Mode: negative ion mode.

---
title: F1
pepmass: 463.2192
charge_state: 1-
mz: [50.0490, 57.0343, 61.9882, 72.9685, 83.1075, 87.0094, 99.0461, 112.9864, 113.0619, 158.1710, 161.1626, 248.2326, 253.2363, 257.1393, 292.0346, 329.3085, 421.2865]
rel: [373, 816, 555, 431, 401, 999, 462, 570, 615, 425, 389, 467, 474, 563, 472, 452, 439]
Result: Tentative composition C21H35O11-. Much of the strong signal is not assigned to this ion. Retention 15.9 min. CE 30.

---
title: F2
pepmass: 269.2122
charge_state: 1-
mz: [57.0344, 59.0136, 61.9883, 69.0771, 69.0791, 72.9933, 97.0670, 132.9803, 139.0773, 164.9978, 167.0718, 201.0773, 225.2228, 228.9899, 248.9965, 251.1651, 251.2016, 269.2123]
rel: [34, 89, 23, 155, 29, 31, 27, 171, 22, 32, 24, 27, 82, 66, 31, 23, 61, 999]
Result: Tentative composition C16H29O3-. Retention 15.9 min. CE 30.

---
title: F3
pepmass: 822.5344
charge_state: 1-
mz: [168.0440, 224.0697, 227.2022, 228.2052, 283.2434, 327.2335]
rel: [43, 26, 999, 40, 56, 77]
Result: Tentatively the lipid PC 36:6 (C44H76NO8P, [M+HCOO]-). Retention 15.9 min. CE 30.
Annotated peaks: 168.0440 C4H11NO4P-; 227.2022 C14H27O2-; 283.2434 C21H31-; 327.2335 C22H31O2-

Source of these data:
Organism or sample type: Homo sapiens
Mass spectrometer: Thermo Q Exactive Orbitrap
Study design: Untargeted lipidomics of MiaPaCa-2 pancreatic cancer cells compared between control and cystine limitation stress adapted (CLSA) cells. The study asks how chronic cystine limitation reprograms lipid metabolism.
Extract: methanol/MTBE/water lipid extraction (upper MTBE phase)
Strain: MiaPaCa-2
Material: pancreatic cancer cells
Sample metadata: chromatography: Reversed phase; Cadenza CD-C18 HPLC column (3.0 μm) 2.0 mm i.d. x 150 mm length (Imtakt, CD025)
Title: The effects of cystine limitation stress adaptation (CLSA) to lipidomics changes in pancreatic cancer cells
